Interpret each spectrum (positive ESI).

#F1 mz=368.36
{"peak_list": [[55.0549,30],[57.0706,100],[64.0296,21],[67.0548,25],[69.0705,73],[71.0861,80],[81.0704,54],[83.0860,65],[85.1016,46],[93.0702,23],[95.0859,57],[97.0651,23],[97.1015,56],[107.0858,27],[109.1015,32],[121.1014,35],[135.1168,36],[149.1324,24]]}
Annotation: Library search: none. No confident formula. Fragments with one fitting formula: 149.1324 C11H17+, 135.1168 C10H15+, 121.1014 C9H13+, 109.1015 C8H13+, 107.0858 C8H11+, 97.1015 C7H13+, 97.0651 C6H9O+, 95.0859 C7H11+, 93.0702 C7H9+, 85.1016 C6H13+, 83.0860 C6H11+, 81.0704 C6H9+, 71.0861 C5H11+, 69.0705 C5H9+, 67.0548 C5H7+. Elutes at 492 s.

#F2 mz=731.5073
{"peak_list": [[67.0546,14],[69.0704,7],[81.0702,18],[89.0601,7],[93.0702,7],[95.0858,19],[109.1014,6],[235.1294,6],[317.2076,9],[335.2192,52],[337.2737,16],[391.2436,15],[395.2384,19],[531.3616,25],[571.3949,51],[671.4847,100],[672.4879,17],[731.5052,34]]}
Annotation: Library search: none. No confident formula. Fragments with one fitting formula: 109.1014 C8H13+, 95.0858 C7H11+, 93.0702 C7H9+, 89.0601 C4H9O2+, 81.0702 C6H9+, 69.0704 C5H9+, 67.0546 C5H7+. Elutes at 493 s.

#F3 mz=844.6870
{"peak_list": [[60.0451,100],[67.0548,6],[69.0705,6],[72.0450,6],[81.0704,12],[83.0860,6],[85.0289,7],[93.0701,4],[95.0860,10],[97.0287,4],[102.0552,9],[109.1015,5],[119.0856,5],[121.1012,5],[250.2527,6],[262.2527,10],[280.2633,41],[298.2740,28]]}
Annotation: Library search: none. No confident formula. Fragments with one fitting formula: 109.1015 C8H13+, 102.0552 C4H8NO2+, 95.0860 C7H11+, 85.0289 C4H5O2+, 83.0860 C6H11+, 81.0704 C6H9+, 72.0450 C3H6NO+, 69.0705 C5H9+, 67.0548 C5H7+. Elutes at 493 s.

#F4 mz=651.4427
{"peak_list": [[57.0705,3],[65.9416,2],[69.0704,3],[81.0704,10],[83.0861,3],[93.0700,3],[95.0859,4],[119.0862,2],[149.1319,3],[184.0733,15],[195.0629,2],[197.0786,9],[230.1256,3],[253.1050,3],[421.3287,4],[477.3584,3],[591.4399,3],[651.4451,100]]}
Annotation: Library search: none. No confident formula. Fragments with one fitting formula: 119.0862 C9H11+, 95.0859 C7H11+, 93.0700 C7H9+, 83.0861 C6H11+, 81.0704 C6H9+, 69.0704 C5H9+, 57.0705 C4H9+. Elutes at 495 s.

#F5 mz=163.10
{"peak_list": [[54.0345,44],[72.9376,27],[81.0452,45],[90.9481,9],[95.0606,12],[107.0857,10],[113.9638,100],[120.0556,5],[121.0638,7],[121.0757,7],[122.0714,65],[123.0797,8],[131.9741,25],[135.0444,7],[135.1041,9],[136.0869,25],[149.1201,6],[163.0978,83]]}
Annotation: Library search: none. No confident formula. Fragments with one fitting formula: 107.0857 C8H11+, 81.0452 C4H5N2+. Elutes at 495 s.

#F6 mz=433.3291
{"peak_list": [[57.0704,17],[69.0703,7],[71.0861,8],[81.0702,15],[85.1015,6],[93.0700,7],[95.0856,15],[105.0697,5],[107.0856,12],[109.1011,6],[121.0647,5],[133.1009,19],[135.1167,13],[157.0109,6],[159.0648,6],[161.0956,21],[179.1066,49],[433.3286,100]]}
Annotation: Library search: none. No confident formula. Fragments with one fitting formula: 135.1167 C10H15+, 133.1009 C10H13+, 121.0647 C8H9O+, 109.1011 C8H13+, 107.0856 C8H11+, 105.0697 C8H9+, 95.0856 C7H11+, 93.0700 C7H9+, 85.1015 C6H13+, 81.0702 C6H9+, 71.0861 C5H11+, 69.0703 C5H9+, 57.0704 C4H9+. Elutes at 496 s.

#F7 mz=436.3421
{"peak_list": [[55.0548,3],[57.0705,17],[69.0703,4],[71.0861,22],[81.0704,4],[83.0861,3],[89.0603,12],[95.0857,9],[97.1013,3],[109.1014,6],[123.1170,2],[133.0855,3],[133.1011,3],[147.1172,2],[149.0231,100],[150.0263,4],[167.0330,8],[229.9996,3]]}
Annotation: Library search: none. No confident formula. Fragments with one fitting formula: 109.1014 C8H13+, 95.0857 C7H11+, 89.0603 C4H9O2+, 71.0861 C5H11+. Elutes at 497 s.

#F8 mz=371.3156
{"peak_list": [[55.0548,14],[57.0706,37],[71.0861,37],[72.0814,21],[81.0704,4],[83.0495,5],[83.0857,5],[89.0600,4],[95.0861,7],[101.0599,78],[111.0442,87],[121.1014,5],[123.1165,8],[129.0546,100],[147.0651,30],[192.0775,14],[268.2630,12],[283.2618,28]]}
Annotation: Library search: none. No confident formula. Fragments with one fitting formula: 129.0546 C6H9O3+, 123.1165 C9H15+, 111.0442 C6H7O2+, 101.0599 C5H9O2+, 95.0861 C7H11+, 83.0857 C6H11+, 72.0814 C4H10N+, 71.0861 C5H11+, 55.0548 C4H7+. Elutes at 497 s.

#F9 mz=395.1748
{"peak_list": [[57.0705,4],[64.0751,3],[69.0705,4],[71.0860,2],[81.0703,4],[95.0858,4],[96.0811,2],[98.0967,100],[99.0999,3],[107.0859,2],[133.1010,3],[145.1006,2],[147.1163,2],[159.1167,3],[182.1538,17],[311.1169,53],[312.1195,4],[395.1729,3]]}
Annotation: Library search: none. No confident formula. Fragments with one fitting formula: 98.0967 C6H12N+. Elutes at 497 s.

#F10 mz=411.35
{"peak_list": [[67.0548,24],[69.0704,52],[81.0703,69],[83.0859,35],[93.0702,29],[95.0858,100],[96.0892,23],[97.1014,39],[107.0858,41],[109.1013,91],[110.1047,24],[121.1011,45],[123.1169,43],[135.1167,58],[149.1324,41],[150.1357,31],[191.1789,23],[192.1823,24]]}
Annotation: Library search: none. No confident formula. Fragments with one fitting formula: 149.1324 C11H17+, 135.1167 C10H15+, 123.1169 C9H15+, 121.1011 C9H13+, 109.1013 C8H13+, 107.0858 C8H11+, 97.1014 C7H13+, 95.0858 C7H11+, 93.0702 C7H9+, 83.0859 C6H11+, 81.0703 C6H9+, 69.0704 C5H9+, 67.0548 C5H7+. Elutes at 497 s.

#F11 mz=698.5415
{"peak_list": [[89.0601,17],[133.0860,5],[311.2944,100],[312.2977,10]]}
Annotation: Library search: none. No confident formula. Fragments with one fitting formula: 89.0601 C4H9O2+. Elutes at 498 s.

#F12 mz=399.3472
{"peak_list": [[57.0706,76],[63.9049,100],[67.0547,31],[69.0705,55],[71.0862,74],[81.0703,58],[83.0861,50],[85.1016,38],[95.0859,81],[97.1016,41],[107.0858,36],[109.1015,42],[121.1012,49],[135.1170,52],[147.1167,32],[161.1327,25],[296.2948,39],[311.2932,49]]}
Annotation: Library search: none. No confident formula. Fragments with one fitting formula: 161.1327 C12H17+, 147.1167 C11H15+, 135.1170 C10H15+, 121.1012 C9H13+, 109.1015 C8H13+, 107.0858 C8H11+, 97.1016 C7H13+, 95.0859 C7H11+, 85.1016 C6H13+, 83.0861 C6H11+, 81.0703 C6H9+, 71.0862 C5H11+, 69.0705 C5H9+, 67.0547 C5H7+. Elutes at 498 s.

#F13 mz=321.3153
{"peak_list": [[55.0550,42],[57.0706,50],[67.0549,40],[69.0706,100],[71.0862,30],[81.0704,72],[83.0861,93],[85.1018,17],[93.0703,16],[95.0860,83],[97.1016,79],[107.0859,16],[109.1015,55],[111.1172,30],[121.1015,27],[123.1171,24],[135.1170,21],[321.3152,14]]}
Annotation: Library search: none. No confident formula. Fragments with one fitting formula: 135.1170 C10H15+, 123.1171 C9H15+, 121.1015 C9H13+, 111.1172 C8H15+, 109.1015 C8H13+, 107.0859 C8H11+, 97.1016 C7H13+, 95.0860 C7H11+, 93.0703 C7H9+, 85.1018 C6H13+, 83.0861 C6H11+, 81.0704 C6H9+, 71.0862 C5H11+. Elutes at 499 s.

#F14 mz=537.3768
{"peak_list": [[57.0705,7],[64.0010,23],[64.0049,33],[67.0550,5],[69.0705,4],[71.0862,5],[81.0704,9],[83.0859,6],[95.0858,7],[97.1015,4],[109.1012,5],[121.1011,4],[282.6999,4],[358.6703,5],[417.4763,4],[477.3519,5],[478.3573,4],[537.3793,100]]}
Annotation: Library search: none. No confident formula. Fragments with one fitting formula: 121.1011 C9H13+, 109.1012 C8H13+, 97.1015 C7H13+, 95.0858 C7H11+, 83.0859 C6H11+, 81.0704 C6H9+, 69.0705 C5H9+, 57.0705 C4H9+. Elutes at 501 s.

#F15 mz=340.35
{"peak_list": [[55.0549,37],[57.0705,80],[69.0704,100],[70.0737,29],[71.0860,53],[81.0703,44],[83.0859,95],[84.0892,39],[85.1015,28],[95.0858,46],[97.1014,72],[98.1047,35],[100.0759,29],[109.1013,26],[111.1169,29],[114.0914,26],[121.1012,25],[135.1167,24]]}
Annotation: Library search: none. No confident formula. Fragments with one fitting formula: 135.1167 C10H15+, 121.1012 C9H13+, 114.0914 C6H12NO+, 111.1169 C8H15+, 109.1013 C8H13+, 100.0759 C5H10NO+, 97.1014 C7H13+, 95.0858 C7H11+, 85.1015 C6H13+, 83.0859 C6H11+, 81.0703 C6H9+, 71.0860 C5H11+, 69.0704 C5H9+, 57.0705 C4H9+, 55.0549 C4H7+. Elutes at 503 s.

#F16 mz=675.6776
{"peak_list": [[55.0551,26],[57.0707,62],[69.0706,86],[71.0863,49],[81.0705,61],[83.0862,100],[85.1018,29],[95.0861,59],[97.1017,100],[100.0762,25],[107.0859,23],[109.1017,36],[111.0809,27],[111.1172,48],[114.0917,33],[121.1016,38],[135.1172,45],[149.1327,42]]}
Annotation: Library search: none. No confident formula. Fragments with one fitting formula: 149.1327 C11H17+, 135.1172 C10H15+, 121.1016 C9H13+, 114.0917 C6H12NO+, 111.1172 C8H15+, 111.0809 C7H11O+, 109.1017 C8H13+, 107.0859 C8H11+, 100.0762 C5H10NO+, 97.1017 C7H13+, 95.0861 C7H11+, 85.1018 C6H13+, 83.0862 C6H11+, 81.0705 C6H9+. Elutes at 504 s.

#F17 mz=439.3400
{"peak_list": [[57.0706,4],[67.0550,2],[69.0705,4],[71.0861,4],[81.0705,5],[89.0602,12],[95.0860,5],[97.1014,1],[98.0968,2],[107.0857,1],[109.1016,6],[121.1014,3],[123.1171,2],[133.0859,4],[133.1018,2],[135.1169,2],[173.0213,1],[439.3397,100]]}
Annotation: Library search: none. No confident formula. Fragments with one fitting formula: 135.1169 C10H15+, 133.1018 C10H13+, 133.0859 C6H13O3+, 123.1171 C9H15+, 121.1014 C9H13+, 109.1016 C8H13+, 107.0857 C8H11+, 98.0968 C6H12N+, 97.1014 C7H13+, 95.0860 C7H11+, 89.0602 C4H9O2+, 81.0705 C6H9+, 71.0861 C5H11+, 69.0705 C5H9+. Elutes at 505 s.

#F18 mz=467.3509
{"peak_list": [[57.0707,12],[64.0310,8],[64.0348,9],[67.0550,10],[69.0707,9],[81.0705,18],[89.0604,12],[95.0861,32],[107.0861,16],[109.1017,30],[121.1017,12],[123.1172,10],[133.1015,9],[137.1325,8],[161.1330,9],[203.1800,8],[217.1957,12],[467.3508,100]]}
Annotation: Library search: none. No confident formula. Fragments with one fitting formula: 161.1330 C12H17+, 137.1325 C10H17+, 133.1015 C10H13+, 123.1172 C9H15+, 121.1017 C9H13+, 109.1017 C8H13+, 107.0861 C8H11+, 95.0861 C7H11+, 89.0604 C4H9O2+, 81.0705 C6H9+. Elutes at 505 s.

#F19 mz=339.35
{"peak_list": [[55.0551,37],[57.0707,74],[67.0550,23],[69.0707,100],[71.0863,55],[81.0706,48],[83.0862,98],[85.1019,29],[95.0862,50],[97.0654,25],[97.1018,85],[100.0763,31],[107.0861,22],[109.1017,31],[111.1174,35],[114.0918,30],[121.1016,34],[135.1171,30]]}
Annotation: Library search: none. No confident formula. Fragments with one fitting formula: 135.1171 C10H15+, 121.1016 C9H13+, 114.0918 C6H12NO+, 111.1174 C8H15+, 109.1017 C8H13+, 107.0861 C8H11+, 100.0763 C5H10NO+, 97.1018 C7H13+, 97.0654 C6H9O+, 95.0862 C7H11+, 83.0862 C6H11+. Elutes at 506 s.

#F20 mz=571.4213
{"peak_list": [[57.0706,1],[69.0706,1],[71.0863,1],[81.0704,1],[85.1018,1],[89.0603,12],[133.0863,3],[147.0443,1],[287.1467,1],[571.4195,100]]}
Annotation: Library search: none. No confident formula. Fragments with one fitting formula: 133.0863 C6H13O3+, 89.0603 C4H9O2+, 81.0704 C6H9+. Elutes at 507 s.

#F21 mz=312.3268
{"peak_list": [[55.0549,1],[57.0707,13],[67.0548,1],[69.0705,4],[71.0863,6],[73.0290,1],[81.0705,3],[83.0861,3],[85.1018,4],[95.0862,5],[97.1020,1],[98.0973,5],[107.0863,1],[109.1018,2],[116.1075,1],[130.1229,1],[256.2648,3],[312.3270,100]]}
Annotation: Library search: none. No confident formula. Fragments with one fitting formula: 130.1229 C7H16NO+, 116.1075 C6H14NO+, 109.1018 C8H13+, 95.0862 C7H11+, 85.1018 C6H13+, 83.0861 C6H11+, 81.0705 C6H9+, 73.0290 C3H5O2+, 69.0705 C5H9+, 67.0548 C5H7+. Elutes at 508 s.

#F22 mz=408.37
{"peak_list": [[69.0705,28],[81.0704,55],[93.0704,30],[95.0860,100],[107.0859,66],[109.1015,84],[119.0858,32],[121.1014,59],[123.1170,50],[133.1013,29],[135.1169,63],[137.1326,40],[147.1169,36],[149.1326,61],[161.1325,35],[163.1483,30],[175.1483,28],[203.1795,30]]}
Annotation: Tentative composition C30H47+. The selected precursor is its M+1 isotope peak. Elutes at 508 s.

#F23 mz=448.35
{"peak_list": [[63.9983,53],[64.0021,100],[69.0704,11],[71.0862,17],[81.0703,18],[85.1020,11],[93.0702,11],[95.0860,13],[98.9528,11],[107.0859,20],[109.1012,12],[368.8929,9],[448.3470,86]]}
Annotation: Tentative composition C28H47O4+. The selected precursor is its M+1 isotope peak. Elutes at 509 s.

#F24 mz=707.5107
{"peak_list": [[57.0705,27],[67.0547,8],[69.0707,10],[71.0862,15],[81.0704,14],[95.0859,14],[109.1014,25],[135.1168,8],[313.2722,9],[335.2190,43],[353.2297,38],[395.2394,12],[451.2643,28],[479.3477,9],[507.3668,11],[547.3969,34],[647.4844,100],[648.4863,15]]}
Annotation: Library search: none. No confident formula. Fragments with one fitting formula: 135.1168 C10H15+, 109.1014 C8H13+, 95.0859 C7H11+, 81.0704 C6H9+, 71.0862 C5H11+, 67.0547 C5H7+, 57.0705 C4H9+. Elutes at 509 s.

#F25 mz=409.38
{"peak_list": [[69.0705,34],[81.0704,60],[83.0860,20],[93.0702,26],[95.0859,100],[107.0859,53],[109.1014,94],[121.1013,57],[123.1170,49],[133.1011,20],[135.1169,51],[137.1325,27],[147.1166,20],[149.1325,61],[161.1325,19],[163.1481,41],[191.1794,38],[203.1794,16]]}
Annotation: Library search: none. No confident formula. Fragments with one fitting formula: 163.1481 C12H19+, 161.1325 C12H17+, 149.1325 C11H17+, 147.1166 C11H15+, 137.1325 C10H17+, 135.1169 C10H15+, 133.1011 C10H13+, 123.1170 C9H15+, 121.1013 C9H13+, 109.1014 C8H13+, 107.0859 C8H11+, 95.0859 C7H11+, 93.0702 C7H9+, 83.0860 C6H11+, 81.0704 C6H9+, 69.0705 C5H9+. Elutes at 509 s.

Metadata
Species: Euphorbiaceae
Acquired on: Q-Exactive Plus
Preparation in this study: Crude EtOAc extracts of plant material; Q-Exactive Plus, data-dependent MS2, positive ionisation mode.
Method: Q-Exactive Plus, ddMS2, positive mode
Extract: ethyl acetate
Material: plant crude extract
Setting: New Caledonia
Dataset: New Caledonian Euphorbiaceae part1
Tags: euphorbiaceae, new-caledonia
